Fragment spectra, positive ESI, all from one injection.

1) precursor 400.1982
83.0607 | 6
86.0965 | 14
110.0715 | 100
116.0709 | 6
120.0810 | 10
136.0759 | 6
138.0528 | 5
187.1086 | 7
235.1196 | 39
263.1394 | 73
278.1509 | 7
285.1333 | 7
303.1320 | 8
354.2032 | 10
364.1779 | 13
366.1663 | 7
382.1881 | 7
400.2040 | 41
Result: Losses from the precursor: 2 H2O to 364.1779. Ranked ion formulas (unconfirmed): C20H26N5O4+ (score 0.54, explains 85%). If right, neutral C20H25N5O4, [M+H]+. If C20H26N5O4+: peaks explained: 382.1881 C20H24N5O3+, 364.1779 C20H22N5O2+, 278.1509 C14H20N3O3+, 263.1394 C14H19N2O3+, 235.1196 C11H15N4O2+, 187.1086 C8H15N2O3+, 136.0759 C8H10NO+, 120.0810 C8H10N+, 116.0709 C5H10NO2+, 110.0715 C5H8N3+, 86.0965 C5H12N+, 83.0607 C4H7N2+. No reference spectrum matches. It comes off at 2.0 min.

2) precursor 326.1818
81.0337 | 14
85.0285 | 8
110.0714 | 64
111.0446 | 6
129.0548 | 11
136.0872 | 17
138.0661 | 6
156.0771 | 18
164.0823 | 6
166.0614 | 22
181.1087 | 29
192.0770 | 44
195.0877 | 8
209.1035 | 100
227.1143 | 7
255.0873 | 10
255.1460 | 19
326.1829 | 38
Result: Tentatively CC(N)C(=O)NC(Cc1cnc[nH]1)C(=O)NC(C(=O)O)C(C)C or a related isomer (C14H23N5O4, [M+H]+). Likely class: Polypeptides. Estimated probability 0.56. It comes off at 0.6 min.
Possible structures for C14H23N5O4 [M+H]+ (probability): CC(N)C(=O)NC(Cc1cnc[nH]1)C(=O)NC(C(=O)O)C(C)C (0.56); none of these (0.44)
Peak assignments: 81.0337: C5H5O+; 85.0285: C4H5O2+; 110.0714: C5H8N3+; 111.0446: C6H7O2+; 129.0548: C6H9O3+; 136.0872: C7H10N3+; 138.0661: C6H8N3O+; 156.0771: C6H10N3O2+; 164.0823: C8H10N3O+; 166.0614: C7H8N3O2+; 181.1087: C8H13N4O+; 192.0770: C9H10N3O2+; 195.0877: C8H11N4O2+; 209.1035: C9H13N4O2+; 227.1143: C9H15N4O3+ loss of C5H9NO; 255.1460: C11H19N4O3+ loss of C3H5NO; 326.1829: C14H24N5O4+ precursor

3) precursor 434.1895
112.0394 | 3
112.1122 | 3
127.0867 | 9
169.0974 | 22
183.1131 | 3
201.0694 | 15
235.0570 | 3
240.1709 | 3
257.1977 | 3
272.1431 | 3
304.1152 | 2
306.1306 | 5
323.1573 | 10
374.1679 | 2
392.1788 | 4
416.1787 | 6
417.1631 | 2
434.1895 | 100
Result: Likely formula C17H31N5O4S2 ([M+H]+, ion C17H32N5O4S2+). Likely class: Carboxylic acids and derivatives. Estimated probability 0.86. It comes off at 0.7 min.
Peak assignments: 112.0394: C5H6NO2+; 112.1122: C7H14N+; 127.0867: C6H11N2O+; 169.0974: C8H13N2O2+; 183.1131: C9H15N2O2+; 240.1709: C12H22N3O2+; 257.1977: C12H25N4O2+; 272.1431: C12H22N3O2S+; 304.1152: C12H22N3O2S2+; 306.1306: C12H24N3O2S2+; 323.1573: C12H27N4O2S2+; 374.1679: C15H28N5O2S2+ loss of C2H4O2; 392.1788: C15H30N5O3S2+ loss of C2H2O; 416.1787: C17H30N5O3S2+ loss of H2O; 417.1631: C17H29N4O4S2+ loss of NH3; 434.1895: C17H32N5O4S2+ precursor

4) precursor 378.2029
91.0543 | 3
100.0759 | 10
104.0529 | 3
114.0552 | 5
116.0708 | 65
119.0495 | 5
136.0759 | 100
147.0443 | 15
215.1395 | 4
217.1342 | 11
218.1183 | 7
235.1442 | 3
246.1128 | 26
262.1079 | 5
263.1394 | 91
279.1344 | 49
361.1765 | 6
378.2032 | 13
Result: Tentatively Val-Tyr-Pro, CC(C)C(N)C(=O)NC(Cc1ccc(O)cc1)C(=O)N1CCCC1C(=O)O or a related isomer (C19H27N3O5, [M+H]+). Likely class: Carboxylic acids and derivatives. Estimated probability 0.52. It comes off at 2.1 min.
Possible structures for C19H27N3O5 [M+H]+ (probability): Val-Tyr-Pro, CC(C)C(N)C(=O)NC(Cc1ccc(O)cc1)C(=O)N1CCCC1C(=O)O (0.13); NCCCCC(=O)NC(Cc1ccc(O)cc1)C(=O)N1CCCC1C(=O)O (in silico) (0.11); Tyr-Val-Pro, CC(C)C(NC(=O)C(N)Cc1ccc(O)cc1)C(=O)N1CCCC1C(=O)O (0.07); none of these (0.69)
Peak assignments: 100.0759: C5H10NO+; 114.0552: C5H8NO2+; 116.0708: C5H10NO2+; 119.0495: C8H7O+; 136.0759: C8H10NO+; 147.0443: C9H7O2+; 217.1342: C13H17N2O+; 218.1183: C13H16NO2+; 246.1128: C14H16NO3+; 262.1079: C14H16NO4+; 263.1394: C14H19N2O3+; 279.1344: C14H19N2O4+ loss of C5H9NO; 361.1765: C19H25N2O5+ loss of NH3; 378.2032: C19H28N3O5+ precursor

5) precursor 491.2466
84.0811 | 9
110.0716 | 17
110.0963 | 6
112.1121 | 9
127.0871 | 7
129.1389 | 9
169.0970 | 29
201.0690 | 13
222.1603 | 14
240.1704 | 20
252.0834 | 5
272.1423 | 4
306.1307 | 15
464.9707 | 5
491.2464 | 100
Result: By mass alone: 129.1389 C7H17N2+, 127.0871 C6H11N2O+, 112.1121 C7H14N+, 110.0963 C7H12N+, 110.0716 C5H8N3+, 84.0811 C5H10N+. Formula: undetermined. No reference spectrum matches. It comes off at 0.6 min.

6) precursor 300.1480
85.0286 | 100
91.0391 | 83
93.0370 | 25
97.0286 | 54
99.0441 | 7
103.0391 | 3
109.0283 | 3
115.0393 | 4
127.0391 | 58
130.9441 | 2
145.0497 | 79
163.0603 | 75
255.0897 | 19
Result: Ion formula probably C11H26NO6S+. Estimated probability 0.62. It comes off at 0.7 min.
Peak assignments: 85.0286: C4H5O2+; 91.0391: C3H7O3+; 93.0370: C3H9OS+; 97.0286: C5H5O2+; 99.0441: C5H7O2+; 115.0393: C5H7O3+; 127.0391: C6H7O3+; 145.0497: C6H9O4+; 163.0603: C6H11O5+; 255.0897: C9H19O6S+ loss of C2H7N

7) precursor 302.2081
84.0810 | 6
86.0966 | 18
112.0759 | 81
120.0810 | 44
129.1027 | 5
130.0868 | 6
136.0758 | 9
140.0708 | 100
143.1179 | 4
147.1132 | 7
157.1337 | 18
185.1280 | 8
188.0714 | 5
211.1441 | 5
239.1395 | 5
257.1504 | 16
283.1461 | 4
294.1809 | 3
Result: Ion formula probably C14H28N3O4+. A better scan would help confirm this. Estimated probability 0.75. It comes off at 2.1 min.
Possible structures for C14H27N3O4 [M+H]+ (probability): CC(C)CC(N)C(=O)NCC(=O)NC(CC(C)C)C(=O)O (0.05); Gly-Leu-Leu, CC(C)CC(NC(=O)C(CC(C)C)NC(=O)CN)C(=O)O (0.04); Gly-Leu-Ile, CCC(C)C(NC(=O)C(CC(C)C)NC(=O)CN)C(=O)O (0.04); Gly-Ile-Leu, CCC(C)C(NC(=O)CN)C(=O)NC(CC(C)C)C(=O)O (0.03); none of these (0.84)
Peak assignments: 84.0810: C5H10N+; 86.0966: C5H12N+; 112.0759: C6H10NO+; 120.0810: C8H10N+; 129.1027: C6H13N2O+; 130.0868: C6H12NO2+; 136.0758: C8H10NO+; 140.0708: C7H10NO2+; 147.1132: C6H15N2O2+; 157.1337: C8H17N2O+; 185.1280: C9H17N2O2+; 211.1441: C11H19N2O2+ loss of C3H9NO2; 239.1395: C12H19N2O3+ loss of C2H9NO; 257.1504: C12H21N2O4+ loss of C2H7N

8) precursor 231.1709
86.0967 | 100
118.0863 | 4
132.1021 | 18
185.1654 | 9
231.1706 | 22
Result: Likely formula C11H22N2O3 ([M+H]+, ion C11H23N2O3+). Likely class: Carboxylic acids and derivatives. Estimated probability 0.99. It comes off at 1.5 min.
Possible structures for C11H22N2O3 [M+H]+ (probability): CCCCNCC(=O)NC(C(=O)O)C(C)C (0.30); Leucylvaline, CC(C)CC(N)C(=O)NC(C(=O)O)C(C)C (0.12); H-Ile-Val-OH, CCC(C)C(N)C(=O)NC(C(=O)O)C(C)C (0.07); Valylleucine, CC(C)CC(NC(=O)C(N)C(C)C)C(=O)O (0.04); none of these (0.47)
Peak assignments: 86.0967: C5H12N+; 118.0863: C5H12NO2+; 132.1021: C6H14NO2+ loss of C5H9NO; 185.1654: C10H21N2O+ loss of CH2O2; 231.1706: C11H23N2O3+ precursor

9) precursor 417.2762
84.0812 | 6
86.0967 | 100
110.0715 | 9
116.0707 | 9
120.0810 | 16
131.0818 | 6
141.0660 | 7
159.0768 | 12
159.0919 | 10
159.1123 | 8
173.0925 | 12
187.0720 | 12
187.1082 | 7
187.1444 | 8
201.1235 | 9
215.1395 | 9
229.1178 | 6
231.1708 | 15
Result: Ranked ion formulas (unconfirmed): C24H37N2O4+ (score 0.52, explains 91%). If C24H37N2O4+: fragment formulas: 231.1708 C11H23N2O3+, 229.1178 C10H17N2O4+, 215.1395 C10H19N2O3+, 201.1235 C9H17N2O3+, 187.1444 C9H19N2O2+, 187.1082 C8H15N2O3+, 187.0720 C7H11N2O4+, 173.0925 C7H13N2O3+, 159.1123 C7H15N2O2+, 159.0919 C10H11N2+, 159.0768 C6H11N2O3+, 141.0660 C6H9N2O2+, 131.0818 C5H11N2O2+, 120.0810 C8H10N+, 116.0707 C5H10NO2+, 86.0967 C5H12N+, 84.0812 C5H10N+. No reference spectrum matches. It comes off at 2.1 min.

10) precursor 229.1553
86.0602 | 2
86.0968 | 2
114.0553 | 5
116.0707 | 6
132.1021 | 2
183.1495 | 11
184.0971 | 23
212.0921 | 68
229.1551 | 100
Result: Likely formula C11H20N2O3 ([M+H]+, ion C11H21N2O3+). It comes off at 1.2 min.

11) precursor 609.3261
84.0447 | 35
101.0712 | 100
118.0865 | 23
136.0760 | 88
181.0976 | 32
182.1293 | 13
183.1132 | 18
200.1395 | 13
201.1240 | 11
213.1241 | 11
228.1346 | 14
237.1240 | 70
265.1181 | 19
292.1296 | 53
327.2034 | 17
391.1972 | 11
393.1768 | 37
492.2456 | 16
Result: By mass alone: 136.0760 C8H10NO+, 118.0865 C5H12NO2+, 101.0712 C4H9N2O+, 84.0447 C4H6NO+. Ranked ion formulas (unconfirmed): C28H45N6O9+ (score 0.11, explains 100%). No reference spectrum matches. It comes off at 2.1 min.

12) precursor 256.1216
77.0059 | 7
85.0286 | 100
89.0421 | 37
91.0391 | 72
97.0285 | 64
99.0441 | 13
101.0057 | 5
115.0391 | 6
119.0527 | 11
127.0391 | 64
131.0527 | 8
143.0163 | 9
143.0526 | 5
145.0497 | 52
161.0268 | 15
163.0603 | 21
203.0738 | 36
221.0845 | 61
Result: [M+NH4]+ of C9H18O5S; best candidate, uncertain: IPTG, CC(C)SC1OC(CO)C(O)C(O)C1O. Likely class: Organooxygen compounds. Estimated probability 0.59. It comes off at 0.8 min.
Possible structures for C9H18O5S [M+NH4]+ (probability): IPTG, CC(C)SC1OC(CO)C(O)C(O)C1O (0.59); 2-(hydroxymethyl)-6-propylsulfanyloxane-3,4,5-triol, CCCSC1OC(CO)C(O)C(O)C1O (0.11); CC(C)SC1OC(C(O)CO)C(O)C1O (0.04); CCCSC1OC(C(O)CO)C(O)C1O (0.03); none of these (0.23)
Peak assignments: 77.0059: C2H5OS+; 85.0286: C4H5O2+; 89.0421: C4H9S+; 91.0391: C3H7O3+; 97.0285: C5H5O2+; 99.0441: C5H7O2+; 101.0057: C4H5OS+; 115.0391: C5H7O3+; 119.0527: C5H11OS+; 127.0391: C6H7O3+; 131.0527: C6H11OS+; 143.0163: C6H7O2S+; 143.0526: C7H11OS+; 145.0497: C6H9O4+; 161.0268: C6H9O3S+ loss of C3H13NO2; 163.0603: C6H11O5+ loss of C3H11NS; 203.0738: C9H15O3S+ loss of 2 H2O + NH3; 221.0845: C9H17O4S+ loss of H2O + NH3

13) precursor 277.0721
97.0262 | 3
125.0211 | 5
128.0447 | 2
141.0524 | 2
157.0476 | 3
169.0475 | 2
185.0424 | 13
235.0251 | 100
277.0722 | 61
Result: Ion formula probably C9H18NaO6S+. Likely class: Organooxygen compounds. Estimated probability 0.73. It comes off at 0.6 min.
Peak assignments: 125.0211: C4H6NaO3+; 185.0424: C6H10NaO5+ loss of C3H8OS; 235.0251: C6H12NaO6S+ loss of C3H6; 277.0722: C9H18NaO6S+ precursor

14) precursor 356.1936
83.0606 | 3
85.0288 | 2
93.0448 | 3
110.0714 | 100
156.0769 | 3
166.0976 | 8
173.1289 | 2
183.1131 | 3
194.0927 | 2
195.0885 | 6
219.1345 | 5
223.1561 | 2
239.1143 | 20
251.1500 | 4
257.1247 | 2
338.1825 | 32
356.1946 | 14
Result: Tentatively CC(C)C(NC(=O)C(NC(=O)C(N)Cc1cnc[nH]1)C(C)O)C(=O)O or a related isomer (C15H25N5O5, [M+H]+). Likely class: Carboxylic acids and derivatives. Estimated probability 0.51. It comes off at 0.6 min.
Possible structures for C15H25N5O5 [M+H]+ (probability): CC(C)C(NC(=O)C(NC(=O)C(N)Cc1cnc[nH]1)C(C)O)C(=O)O (0.30); none of these (0.70)
Peak assignments: 110.0714: C5H8N3+; 166.0976: C8H12N3O+; 195.0885: C8H11N4O2+; 219.1345: C9H19N2O4+; 239.1143: C10H15N4O3+; 338.1825: C15H24N5O4+ loss of H2O; 356.1946: C15H26N5O5+ precursor

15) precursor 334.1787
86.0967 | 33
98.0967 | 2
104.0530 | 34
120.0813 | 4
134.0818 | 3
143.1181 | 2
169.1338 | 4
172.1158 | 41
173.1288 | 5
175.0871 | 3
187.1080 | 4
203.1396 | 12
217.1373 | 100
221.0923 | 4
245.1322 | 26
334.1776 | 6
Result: Tentatively Met-Leu-Ala, CSCCC(N)C(=O)NC(CC(C)C)C(=O)NC(C)C(=O)O or a related isomer (C14H27N3O4S, [M+H]+). Estimated probability 0.51. It comes off at 2.0 min.
Possible structures for C14H27N3O4S [M+H]+ (probability): Met-Leu-Ala, CSCCC(N)C(=O)NC(CC(C)C)C(=O)NC(C)C(=O)O (0.13); Met-Ile-Ala, CCC(C)C(NC(=O)C(N)CCSC)C(=O)NC(C)C(=O)O (0.09); none of these (0.78)
Peak assignments: 86.0967: C5H12N+; 104.0530: C4H10NS+; 169.1338: C9H17N2O+; 172.1158: C9H18NS+; 173.1288: C8H17N2O2+; 187.1080: C8H15N2O3+; 203.1396: C9H19N2O3+; 217.1373: C10H21N2OS+; 245.1322: C11H21N2O2S+ loss of C3H7NO2; 334.1776: C14H28N3O4S+ precursor

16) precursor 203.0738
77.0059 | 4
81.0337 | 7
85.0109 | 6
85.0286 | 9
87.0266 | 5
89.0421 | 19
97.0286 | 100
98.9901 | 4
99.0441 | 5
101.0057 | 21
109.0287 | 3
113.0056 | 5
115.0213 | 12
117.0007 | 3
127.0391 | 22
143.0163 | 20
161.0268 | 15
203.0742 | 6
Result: Ion formula probably C9H15O3S+. Estimated probability 0.87. It comes off at 0.9 min.
Possible structures (probability): IPTG, CC(C)SC1OC(CO)C(O)C(O)C1O as [M+H-2H2O]+ (0.13); CC(C)SC1C2OCC(O2)C(O)C1O as [M+H-H2O]+ (0.07); CC(C)SC1OC(C(O)CO)C(O)C1O as [M+H-2H2O]+ (0.06); 6-(hydroxymethyl)-5-propan-2-ylsulfanyloxane-2,3,4-triol, CC(C)SC1C(CO)OC(O)C(O)C1O as [M+H-2H2O]+ (0.05); none of these (0.69)
Peak assignments: 77.0059: C2H5OS+; 81.0337: C5H5O+; 85.0109: C4H5S+; 85.0286: C4H5O2+; 87.0266: C4H7S+; 89.0421: C4H9S+; 97.0286: C5H5O2+; 98.9901: C4H3OS+; 99.0441: C5H7O2+; 101.0057: C4H5OS+; 113.0056: C5H5OS+ loss of C4H10O2; 115.0213: C5H7OS+ loss of C4H8O2; 127.0391: C6H7O3+ loss of C3H8S; 143.0163: C6H7O2S+ loss of C3H8O; 161.0268: C6H9O3S+ loss of C3H6; 203.0742: C9H15O3S+ precursor

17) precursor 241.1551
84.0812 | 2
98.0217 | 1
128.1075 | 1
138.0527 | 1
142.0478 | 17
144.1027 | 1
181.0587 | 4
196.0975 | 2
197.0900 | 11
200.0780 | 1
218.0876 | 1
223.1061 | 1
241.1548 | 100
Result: Ion formula probably C12H21N2O3+. The call may need more than this one scan. It comes off at 0.6 min.

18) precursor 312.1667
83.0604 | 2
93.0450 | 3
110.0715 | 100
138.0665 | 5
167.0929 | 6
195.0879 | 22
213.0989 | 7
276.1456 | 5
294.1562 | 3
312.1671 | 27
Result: Tentatively CC(C)C(NC(=O)CNC(=O)C(N)Cc1cnc[nH]1)C(=O)O or a related isomer (C13H21N5O4, [M+H]+). Likely class: Polypeptides. Estimated probability 0.51. It comes off at 0.6 min.
Possible structures for C13H21N5O4 [M+H]+ (probability): CC(C)C(NC(=O)CNC(=O)C(N)Cc1cnc[nH]1)C(=O)O (0.51); none of these (0.49)
Peak assignments: 110.0715: C5H8N3+; 138.0665: C6H8N3O+; 167.0929: C7H11N4O+; 195.0879: C8H11N4O2+; 213.0989: C8H13N4O3+ loss of C5H9NO; 276.1456: C13H18N5O2+ loss of 2 H2O; 312.1671: C13H22N5O4+ precursor

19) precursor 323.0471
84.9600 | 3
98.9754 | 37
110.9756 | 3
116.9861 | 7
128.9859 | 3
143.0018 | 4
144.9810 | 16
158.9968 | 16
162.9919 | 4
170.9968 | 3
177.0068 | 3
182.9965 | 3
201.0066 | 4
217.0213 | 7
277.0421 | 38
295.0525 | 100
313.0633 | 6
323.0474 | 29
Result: Likely calcium adduct ion: CaC16H13NO4+. Estimated probability 0.69. It comes off at 0.9 min.

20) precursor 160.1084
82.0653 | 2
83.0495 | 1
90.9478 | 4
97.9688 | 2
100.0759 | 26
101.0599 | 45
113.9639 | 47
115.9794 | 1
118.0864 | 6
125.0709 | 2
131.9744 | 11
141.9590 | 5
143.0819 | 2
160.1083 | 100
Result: Likely formula C6H13N3O2 ([M+H]+, ion C6H14N3O2+). Estimated probability 0.91. It comes off at 0.6 min.
Possible structures for C6H13N3O2 [M+H]+ (probability): delta-guanidinovaleric acid, N=C(N)NCCCCC(=O)O (0.49); none of these (0.51)
Peak assignments: 82.0653: C5H8N+ loss of CH6N2O2; 100.0759: C5H10NO+ loss of CH4N2O; 101.0599: C5H9O2+ loss of CH5N3; 118.0864: C5H12NO2+ loss of CH2N2; 160.1083: C6H14N3O2+ precursor

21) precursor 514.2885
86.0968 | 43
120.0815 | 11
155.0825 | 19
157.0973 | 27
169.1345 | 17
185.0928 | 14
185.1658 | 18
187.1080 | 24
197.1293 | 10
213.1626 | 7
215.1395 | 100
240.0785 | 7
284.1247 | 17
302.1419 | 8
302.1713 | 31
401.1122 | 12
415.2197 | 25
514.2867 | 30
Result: Ion formula probably C23H40N5O8+. Estimated probability 0.52. It comes off at 2.1 min.
Peak assignments: 86.0968: C5H12N+; 120.0815: C8H10N+; 155.0825: C7H11N2O2+; 157.0973: C7H13N2O2+; 169.1345: C9H17N2O+; 185.0928: C8H13N2O3+; 185.1658: C10H21N2O+; 187.1080: C8H15N2O3+; 197.1293: C10H17N2O2+; 215.1395: C10H19N2O3+; 284.1247: C12H18N3O5+; 302.1713: C13H24N3O5+; 415.2197: C18H31N4O7+ loss of C5H9NO; 514.2867: C23H40N5O8+ precursor

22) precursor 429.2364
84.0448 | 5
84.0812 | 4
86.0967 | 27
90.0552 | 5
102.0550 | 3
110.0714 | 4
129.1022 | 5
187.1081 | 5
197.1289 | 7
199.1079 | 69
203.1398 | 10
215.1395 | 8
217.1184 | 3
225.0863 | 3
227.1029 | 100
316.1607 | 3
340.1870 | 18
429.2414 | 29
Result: By mass alone: 86.0967 C5H12N+. Ranked ion formulas (unconfirmed): C19H33N4O7+ (score 0.19, explains 91%). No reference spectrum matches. It comes off at 2.0 min.

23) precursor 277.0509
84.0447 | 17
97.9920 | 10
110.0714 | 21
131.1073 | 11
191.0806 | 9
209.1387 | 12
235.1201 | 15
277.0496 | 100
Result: Ion formula C9H18KO5S+; adduct and structure open. Another ion of the same compound would help confirm this. It comes off at 0.8 min.

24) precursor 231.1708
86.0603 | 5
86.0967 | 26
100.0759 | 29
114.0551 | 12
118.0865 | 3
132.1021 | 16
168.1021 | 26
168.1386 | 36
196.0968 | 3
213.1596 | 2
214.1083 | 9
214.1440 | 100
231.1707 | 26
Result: Tentatively 2-(5-aminopentanoylamino)-4-methylpentanoic acid, CC(C)CC(NC(=O)CCCCN)C(=O)O or a related isomer (C11H22N2O3, [M+H]+). Likely class: Carboxylic acids and derivatives. Estimated probability 0.61. It comes off at 2.0 min.
Possible structures for C11H22N2O3 [M+H]+ (probability): 2-(5-aminopentanoylamino)-4-methylpentanoic acid, CC(C)CC(NC(=O)CCCCN)C(=O)O (0.61); none of these (0.39)
Peak assignments: 86.0603: C4H8NO+; 86.0967: C5H12N+; 100.0759: C5H10NO+; 114.0551: C5H8NO2+; 132.1021: C6H14NO2+ loss of C5H9NO; 168.1021: C9H14NO2+ loss of C2H9NO; 168.1386: C10H18NO+ loss of CH5NO2; 214.1440: C11H20NO3+ loss of NH3; 231.1707: C11H23N2O3+ precursor

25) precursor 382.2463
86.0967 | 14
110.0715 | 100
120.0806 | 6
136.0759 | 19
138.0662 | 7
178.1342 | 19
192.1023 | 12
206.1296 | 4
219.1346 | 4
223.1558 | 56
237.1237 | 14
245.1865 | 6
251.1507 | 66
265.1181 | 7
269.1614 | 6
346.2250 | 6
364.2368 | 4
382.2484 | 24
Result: Tentatively CCC(C)C(NC(=O)C(NC(=O)C(N)Cc1cnc[nH]1)C(C)CC)C(=O)O or a related isomer (C18H31N5O4, [M+H]+). Likely class: Polypeptides. Estimated probability 0.52. It comes off at 2.0 min.
Possible structures for C18H31N5O4 [M+H]+ (probability): CC(C)CC(NC(=O)C(CC(C)C)NC(=O)C(N)Cc1cnc[nH]1)C(=O)O (0.16); CCC(C)C(NC(=O)C(CC(C)C)NC(=O)C(N)Cc1cnc[nH]1)C(=O)O (0.08); CCC(C)C(NC(=O)C(NC(=O)C(N)Cc1cnc[nH]1)C(C)CC)C(=O)O (0.08); CCC(C)C(NC(=O)C(N)Cc1cnc[nH]1)C(=O)NC(CC(C)C)C(=O)O (0.06); none of these (0.62)
Peak assignments: 86.0967: C5H12N+; 110.0715: C5H8N3+; 120.0806: C8H10N+; 136.0759: C8H10NO+; 138.0662: C6H8N3O+; 178.1342: C10H16N3+; 192.1023: C11H14NO2+; 206.1296: C11H16N3O+; 219.1346: C9H19N2O4+; 223.1558: C11H19N4O+; 237.1237: C12H17N2O3+; 245.1865: C12H25N2O3+; 251.1507: C12H19N4O2+; 265.1181: C13H17N2O4+; 269.1614: C12H21N4O3+; 346.2250: C18H28N5O2+ loss of 2 H2O; 382.2484: C18H32N5O4+ precursor

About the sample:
Sample origin: Mus musculus
Acquired on: Q Exactive
Preparation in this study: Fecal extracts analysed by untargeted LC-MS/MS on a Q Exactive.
Medium: high-fat diet
Material: feces
Treatment: BSH inactive (BSH-)
Data set: BSH diet mouse fecal QE
